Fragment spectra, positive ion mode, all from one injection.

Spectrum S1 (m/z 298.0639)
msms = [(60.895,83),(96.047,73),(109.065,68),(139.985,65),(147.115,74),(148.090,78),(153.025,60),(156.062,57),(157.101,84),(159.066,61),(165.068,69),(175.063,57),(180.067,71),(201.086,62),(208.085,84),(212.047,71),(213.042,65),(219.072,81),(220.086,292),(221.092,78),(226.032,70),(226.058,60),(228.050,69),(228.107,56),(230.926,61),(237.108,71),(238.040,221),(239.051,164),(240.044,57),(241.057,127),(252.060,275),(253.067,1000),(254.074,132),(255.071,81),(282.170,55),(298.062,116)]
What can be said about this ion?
Likely formula C15H11N3O2S ([M+H]+, ion C15H12N3O2S+). Estimated probability 0.82. Retention time: 5.3 min.
Annotated peaks: 208.085 C13H10N3+; 220.086 C14H10N3+; 226.032 C13H8NOS+; 252.060 C14H10N3S+; 253.067 C14H11N3S+•; 254.074 C14H12N3S+; 298.062 C15H12N3O2S+ precursor

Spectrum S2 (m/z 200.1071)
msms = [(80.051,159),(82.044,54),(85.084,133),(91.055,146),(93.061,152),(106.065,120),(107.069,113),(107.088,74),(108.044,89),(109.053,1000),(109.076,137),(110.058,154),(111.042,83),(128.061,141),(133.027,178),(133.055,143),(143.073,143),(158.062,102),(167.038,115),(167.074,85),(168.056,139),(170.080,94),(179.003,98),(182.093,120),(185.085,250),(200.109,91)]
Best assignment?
Likely formula C13H13NO ([M+H]+, ion C13H14NO+). Retention time: 5.6 min.

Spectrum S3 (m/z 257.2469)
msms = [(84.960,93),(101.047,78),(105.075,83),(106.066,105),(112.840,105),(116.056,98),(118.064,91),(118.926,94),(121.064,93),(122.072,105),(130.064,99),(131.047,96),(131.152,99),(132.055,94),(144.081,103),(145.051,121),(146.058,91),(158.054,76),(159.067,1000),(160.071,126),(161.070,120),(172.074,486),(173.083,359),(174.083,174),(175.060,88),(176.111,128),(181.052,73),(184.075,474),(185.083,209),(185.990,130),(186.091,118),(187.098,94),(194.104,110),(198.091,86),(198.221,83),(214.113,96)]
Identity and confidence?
No formula scored well. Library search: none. Retention time: 5.8 min.

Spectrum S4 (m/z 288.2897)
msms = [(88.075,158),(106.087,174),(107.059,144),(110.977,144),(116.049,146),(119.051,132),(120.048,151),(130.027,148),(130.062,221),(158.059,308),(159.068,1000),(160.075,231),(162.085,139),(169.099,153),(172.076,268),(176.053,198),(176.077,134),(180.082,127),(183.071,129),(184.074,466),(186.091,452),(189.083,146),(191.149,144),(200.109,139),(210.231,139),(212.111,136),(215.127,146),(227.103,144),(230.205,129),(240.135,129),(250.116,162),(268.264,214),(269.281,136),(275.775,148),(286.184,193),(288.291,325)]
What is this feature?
Fragments with one fitting formula: 88.075 C4H10NO+. No formula scored well. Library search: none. Retention time: 6.0 min.

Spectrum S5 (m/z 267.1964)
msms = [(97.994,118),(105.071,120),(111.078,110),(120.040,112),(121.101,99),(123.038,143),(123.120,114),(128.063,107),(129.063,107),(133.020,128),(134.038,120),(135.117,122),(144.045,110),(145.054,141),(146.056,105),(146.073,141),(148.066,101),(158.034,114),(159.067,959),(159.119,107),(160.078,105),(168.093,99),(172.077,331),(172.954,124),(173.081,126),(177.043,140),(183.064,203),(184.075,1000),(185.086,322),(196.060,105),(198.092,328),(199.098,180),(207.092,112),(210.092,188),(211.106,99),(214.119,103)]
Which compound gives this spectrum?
Fragments with one fitting formula: 135.117 C10H15+, 121.101 C9H13+. No formula scored well. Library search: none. Retention time: 6.1 min.

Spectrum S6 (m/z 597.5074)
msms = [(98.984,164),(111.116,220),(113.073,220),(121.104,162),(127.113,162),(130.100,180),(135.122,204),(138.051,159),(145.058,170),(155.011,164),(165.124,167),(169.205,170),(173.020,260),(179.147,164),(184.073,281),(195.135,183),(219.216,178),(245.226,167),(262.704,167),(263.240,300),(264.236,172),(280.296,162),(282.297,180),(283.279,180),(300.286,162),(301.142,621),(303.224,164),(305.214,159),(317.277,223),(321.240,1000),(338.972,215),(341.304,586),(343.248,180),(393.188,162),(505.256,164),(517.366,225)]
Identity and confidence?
Ion formula probably C36H69O6+. Much of the strong signal is not assigned to this ion. Retention time: 7.2 min.

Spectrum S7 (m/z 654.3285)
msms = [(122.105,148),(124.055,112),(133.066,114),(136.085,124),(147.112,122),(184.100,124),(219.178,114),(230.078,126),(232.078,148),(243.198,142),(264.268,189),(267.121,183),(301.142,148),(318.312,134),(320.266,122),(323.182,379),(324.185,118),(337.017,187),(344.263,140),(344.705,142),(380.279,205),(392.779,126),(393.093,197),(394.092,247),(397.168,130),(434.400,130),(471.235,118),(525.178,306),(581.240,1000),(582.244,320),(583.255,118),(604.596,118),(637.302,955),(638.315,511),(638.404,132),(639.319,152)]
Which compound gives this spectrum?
Neutral losses: NH3 to 637.302. Fragments with one fitting formula: 147.112 C6H15N2O2+. No formula scored well. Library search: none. Retention time: 8.6 min.

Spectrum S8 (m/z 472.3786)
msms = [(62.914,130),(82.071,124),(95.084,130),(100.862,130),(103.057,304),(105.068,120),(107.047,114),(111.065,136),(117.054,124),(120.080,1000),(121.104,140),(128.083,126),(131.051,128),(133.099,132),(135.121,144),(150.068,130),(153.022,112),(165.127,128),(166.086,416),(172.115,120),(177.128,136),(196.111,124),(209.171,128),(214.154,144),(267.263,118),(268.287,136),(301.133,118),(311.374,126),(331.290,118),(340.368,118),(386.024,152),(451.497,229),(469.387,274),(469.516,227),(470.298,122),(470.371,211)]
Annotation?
Ion formula probably C30H50NO3+. Much of the strong signal is not assigned to this ion. Retention time: 10.1 min.

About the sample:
Organism listed for the study: Pseudomonas aeruginosa group
Instrument: maXis
Health: cystic fibrosis
Material: sputum culture in artificial CF medium
Setting: pH 8
Dataset: WinCF pH Experiments
Tags: cystic fibrosis
